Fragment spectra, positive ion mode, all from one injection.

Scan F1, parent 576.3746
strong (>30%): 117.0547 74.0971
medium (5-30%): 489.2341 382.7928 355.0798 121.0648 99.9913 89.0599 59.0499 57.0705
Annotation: Tentative composition C29H54NO10+. The call may need more than this one scan. Retention 9.0 min.
Assigned peaks: 121.0648 C8H9O+ | 117.0547 C5H9O3+ | 89.0599 C4H9O2+ | 59.0499 C3H7O+ | 57.0705 C4H9+

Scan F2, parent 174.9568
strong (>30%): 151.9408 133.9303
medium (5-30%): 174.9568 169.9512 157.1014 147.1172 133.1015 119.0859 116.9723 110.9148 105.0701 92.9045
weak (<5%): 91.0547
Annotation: Reads as inorganic or metal-containing ion. Retention 9.1 min.

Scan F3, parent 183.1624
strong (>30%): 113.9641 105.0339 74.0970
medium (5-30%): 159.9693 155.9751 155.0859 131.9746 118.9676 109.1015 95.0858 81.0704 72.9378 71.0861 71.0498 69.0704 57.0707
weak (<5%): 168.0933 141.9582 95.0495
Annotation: By mass alone: 109.1015 C8H13+, 74.0970 C4H12N+. Retention 9.1 min.

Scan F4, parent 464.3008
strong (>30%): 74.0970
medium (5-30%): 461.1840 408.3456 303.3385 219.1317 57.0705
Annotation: Tentative composition C26H42NO6+. This scan alone may not settle the call. Retention 8.9 min.
Assigned peaks: 57.0705 C4H9+

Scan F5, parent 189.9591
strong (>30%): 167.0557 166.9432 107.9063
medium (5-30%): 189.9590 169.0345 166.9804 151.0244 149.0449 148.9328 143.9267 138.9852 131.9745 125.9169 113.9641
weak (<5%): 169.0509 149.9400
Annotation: Reads as inorganic or metal-containing ion. Retention 8.9 min.

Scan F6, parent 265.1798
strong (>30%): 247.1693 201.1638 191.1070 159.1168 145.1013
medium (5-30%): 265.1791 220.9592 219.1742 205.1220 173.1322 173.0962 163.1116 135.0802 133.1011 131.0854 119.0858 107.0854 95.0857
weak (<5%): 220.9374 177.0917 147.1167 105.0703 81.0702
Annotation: Likely formula C16H24O3 ([M+H]+, ion C16H25O3+). Retention 8.9 min.
Assigned peaks: 265.1791 C16H25O3+ (precursor) | 247.1693 C16H23O2+ (loss of H2O) | 219.1742 C15H23O+ (loss of CH2O2) | 201.1638 C15H21+ (loss of CH2O2 + H2O) | 191.1070 C12H15O2+ (loss of C4H10O) | 177.0917 C11H13O2+ (loss of C5H12O) | 173.1322 C13H17+ (loss of C3H8O3) | 163.1116 C11H15O+ (loss of C5H10O2) | 159.1168 C12H15+ (loss of C4H10O3) | 147.1167 C11H15+ (loss of C5H10O3) | 145.1013 C11H13+ (loss of C5H12O3) | 135.0802 C9H11O+ (loss of C7H14O2) | 133.1011 C10H13+ (loss of C6H12O3) | 131.0854 C10H11+ (loss of C6H14O3) | 119.0858 C9H11+ (loss of C7H14O3) | 107.0854 C8H11+ (loss of C8H14O3) | 105.0703 C8H9+ (loss of C8H16O3) | 95.0857 C7H11+ (loss of C9H14O3) | 81.0702 C6H9+ (loss of C10H16O3)

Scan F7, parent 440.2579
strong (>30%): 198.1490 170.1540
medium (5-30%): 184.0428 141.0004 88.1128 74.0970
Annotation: Tentative formulas, best first: C22H38N3O4S+ (score 0.70, explains 75%). Top candidate: [M+H]+ of C22H37N3O4S. If C22H38N3O4S+: fragment formulas: 198.1490 C11H20NO2+, 184.0428 C8H10NO2S+, 170.1540 C10H20NO+, 141.0004 C6H5O2S+, 88.1128 C5H14N+, 74.0970 C4H12N+. Retention 9.1 min.

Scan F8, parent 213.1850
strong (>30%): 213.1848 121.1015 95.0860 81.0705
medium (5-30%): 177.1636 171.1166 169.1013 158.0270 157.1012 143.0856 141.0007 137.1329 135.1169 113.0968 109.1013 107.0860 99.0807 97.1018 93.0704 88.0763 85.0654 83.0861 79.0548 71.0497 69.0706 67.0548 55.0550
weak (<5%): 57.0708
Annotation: Likely formula C13H24O2 ([M+H]+, ion C13H25O2+). Retention 9.0 min.
Assigned peaks: 213.1848 C13H25O2+ (precursor) | 177.1636 C13H21+ (loss of 2 H2O) | 137.1329 C10H17+ (loss of C3H8O2) | 135.1169 C10H15+ (loss of C3H10O2) | 113.0968 C7H13O+ (loss of C6H12O) | 109.1013 C8H13+ (loss of C5H12O2) | 107.0860 C8H11+ (loss of C5H14O2) | 99.0807 C6H11O+ (loss of C7H14O) | 97.1018 C7H13+ (loss of C6H12O2) | 95.0860 C7H11+ (loss of C6H14O2) | 93.0704 C7H9+ (loss of C6H16O2) | 85.0654 C5H9O+ (loss of C8H16O) | 83.0861 C6H11+ (loss of C7H14O2) | 81.0705 C6H9+ (loss of C7H16O2) | 79.0548 C6H7+ (loss of C7H18O2) | 71.0497 C4H7O+ (loss of C9H18O) | 69.0706 C5H9+ (loss of C8H16O2) | 67.0548 C5H7+ (loss of C8H18O2) | 57.0708 C4H9+ (loss of C9H16O2) | 55.0550 C4H7+ (loss of C9H18O2)

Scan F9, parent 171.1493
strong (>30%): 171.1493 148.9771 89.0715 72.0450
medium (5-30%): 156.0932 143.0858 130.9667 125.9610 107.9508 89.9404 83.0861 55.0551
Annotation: Tentatively 3-Cyclohexyl-1,1-dimethylurea, CN(C)C(=O)NC1CCCCC1 (C9H18N2O, [M+H]+). Retention 9.0 min.
Assigned peaks: 171.1493 C9H19N2O+ (precursor) | 89.0715 C3H9N2O+ (loss of C6H10) | 83.0861 C6H11+ (loss of C3H8N2O) | 72.0450 C3H6NO+ (loss of C6H13N) | 55.0551 C4H7+ (loss of C5H12N2O)
Possible structures for C9H18N2O [M+H]+ (probability): 3-Cyclohexyl-1,1-dimethylurea, CN(C)C(=O)NC1CCCCC1, p=0.55 | something else, p=0.45

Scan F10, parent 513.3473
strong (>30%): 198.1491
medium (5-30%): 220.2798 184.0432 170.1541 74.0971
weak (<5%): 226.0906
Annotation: By mass alone: 170.1541 C10H20NO+, 74.0971 C4H12N+. Retention 9.1 min.

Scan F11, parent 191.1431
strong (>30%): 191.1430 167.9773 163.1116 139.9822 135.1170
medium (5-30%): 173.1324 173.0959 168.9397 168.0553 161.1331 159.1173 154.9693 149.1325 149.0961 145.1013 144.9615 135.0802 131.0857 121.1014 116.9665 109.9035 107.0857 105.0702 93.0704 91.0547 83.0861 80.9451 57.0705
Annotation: Tentative composition C13H19O+. Retention 9.0 min.
Assigned peaks: 191.1430 C13H19O+ (precursor) | 173.1324 C13H17+ (loss of H2O) | 163.1116 C11H15O+ (loss of C2H4) | 161.1331 C12H17+ (loss of CH2O) | 159.1173 C12H15+ (loss of CH4O) | 149.1325 C11H17+ (loss of C2H2O) | 149.0961 C10H13O+ (loss of C3H6) | 145.1013 C11H13+ (loss of C2H6O) | 135.1170 C10H15+ (loss of C3H4O) | 135.0802 C9H11O+ (loss of C4H8) | 131.0857 C10H11+ (loss of C3H8O) | 121.1014 C9H13+ (loss of C4H6O) | 107.0857 C8H11+ (loss of C5H8O) | 105.0702 C8H9+ (loss of C5H10O) | 93.0704 C7H9+ (loss of C6H10O) | 91.0547 C7H7+ (loss of C6H12O) | 83.0861 C6H11+ (loss of C7H8O) | 57.0705 C4H9+ (loss of C9H10O)

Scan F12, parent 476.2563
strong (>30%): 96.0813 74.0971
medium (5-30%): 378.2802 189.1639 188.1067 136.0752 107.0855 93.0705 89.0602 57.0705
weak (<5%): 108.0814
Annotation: By mass alone: 107.0855 C8H11+, 96.0813 C6H10N+, 93.0705 C7H9+, 89.0602 C4H9O2+, 74.0971 C4H12N+, 57.0705 C4H9+. Retention 9.0 min.

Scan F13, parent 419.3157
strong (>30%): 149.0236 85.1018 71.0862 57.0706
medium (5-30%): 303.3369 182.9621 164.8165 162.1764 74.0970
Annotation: Likely formula C26H42O4 ([M+H]+, ion C26H43O4+). Class: Benzene and substituted derivatives. Retention 8.9 min.
Assigned peaks: 149.0236 C8H5O3+ | 85.1018 C6H13+ | 71.0862 C5H11+ | 57.0706 C4H9+
Possible structures for C26H42O4 [M+H]+ (probability): Diisononyl phthalate, CC(C)CCCCCCOC(=O)c1ccccc1C(=O)OCCCCCCC(C)C, p=0.30 | Bis(3,5,5-trimethylhexyl) phthalate, CC(CCOC(=O)c1ccccc1C(=O)OCCC(C)CC(C)(C)C)CC(C)(C)C, p=0.05 | bis(2,4-dimethylheptyl) benzene-1,2-dicarboxylate, CCCC(C)CC(C)COC(=O)c1ccccc1C(=O)OCC(C)CC(C)CCC, p=0.03 | something else, p=0.62

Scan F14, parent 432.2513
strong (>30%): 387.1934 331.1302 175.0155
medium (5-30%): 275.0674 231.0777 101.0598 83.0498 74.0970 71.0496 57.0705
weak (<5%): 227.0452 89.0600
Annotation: By mass alone: 101.0598 C5H9O2+, 83.0498 C5H7O+, 74.0970 C4H12N+, 71.0496 C4H7O+, 57.0705 C4H9+. Retention 9.1 min.

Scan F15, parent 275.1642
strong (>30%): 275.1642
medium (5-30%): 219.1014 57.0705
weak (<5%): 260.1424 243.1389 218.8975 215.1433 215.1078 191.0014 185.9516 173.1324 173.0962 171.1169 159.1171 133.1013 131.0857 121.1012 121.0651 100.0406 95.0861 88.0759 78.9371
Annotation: Likely formula C17H22O3 ([M+H]+, ion C17H23O3+). Retention 9.1 min.
Assigned peaks: 275.1642 C17H23O3+ (precursor) | 243.1389 C16H19O2+ (loss of CH4O) | 219.1014 C13H15O3+ (loss of C4H8) | 215.1433 C15H19O+ (loss of C2H4O2) | 215.1078 C14H15O2+ (loss of C3H8O) | 173.1324 C13H17+ (loss of C4H6O3) | 173.0962 C12H13O+ (loss of C5H10O2) | 171.1169 C13H15+ (loss of C4H8O3) | 159.1171 C12H15+ (loss of C5H8O3) | 133.1013 C10H13+ (loss of C7H10O3) | 131.0857 C10H11+ (loss of C7H12O3) | 121.1012 C9H13+ (loss of C8H10O3) | 121.0651 C8H9O+ (loss of C9H14O2) | 95.0861 C7H11+ (loss of C10H12O3) | 57.0705 C4H9+
Possible structures for C17H22O3 [M+H]+ (probability): CCCCc1cc(=O)oc2cc(O)c(C(C)(C)C)cc12 (in silico), p=0.10 | something else, p=0.90

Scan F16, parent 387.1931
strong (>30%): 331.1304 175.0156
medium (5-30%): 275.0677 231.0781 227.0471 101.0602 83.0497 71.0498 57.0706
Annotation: Tentative composition C21H27N2O5+. Retention 9.1 min.
Assigned peaks: 331.1304 C17H19N2O5+ (loss of C4H8) | 275.0677 C13H11N2O5+ (loss of C8H16) | 231.0781 C12H11N2O3+ (loss of C9H16O2) | 101.0602 C5H9O2+ | 83.0497 C5H7O+ | 71.0498 C4H7O+ | 57.0706 C4H9+

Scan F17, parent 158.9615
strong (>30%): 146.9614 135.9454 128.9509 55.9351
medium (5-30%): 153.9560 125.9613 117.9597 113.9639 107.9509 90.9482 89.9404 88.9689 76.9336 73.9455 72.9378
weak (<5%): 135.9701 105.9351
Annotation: Reads as inorganic or metal-containing ion. Retention 9.1 min.

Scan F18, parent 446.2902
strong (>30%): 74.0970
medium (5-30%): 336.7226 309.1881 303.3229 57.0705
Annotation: Tentative composition C26H40NO5+. Another ion of the same compound would help confirm this. Retention 8.9 min.
Assigned peaks: 74.0970 C4H12N+ | 57.0705 C4H9+

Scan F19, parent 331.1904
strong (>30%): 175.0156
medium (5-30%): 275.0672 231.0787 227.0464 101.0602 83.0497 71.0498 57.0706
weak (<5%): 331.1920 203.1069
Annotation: Tentative composition C20H27O4+. Much of the strong signal is not assigned to this ion. Retention 9.1 min.

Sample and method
Source given for the study: environmental samples
Instrument: Q Exactive HF
Preparation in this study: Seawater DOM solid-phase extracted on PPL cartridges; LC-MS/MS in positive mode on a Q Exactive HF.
Extract: PPL solid-phase extraction
Method: LC-MS/MS positive mode, Q Exactive HF
Setting: incubation experiment E2
Material: seawater dissolved organic matter
Project: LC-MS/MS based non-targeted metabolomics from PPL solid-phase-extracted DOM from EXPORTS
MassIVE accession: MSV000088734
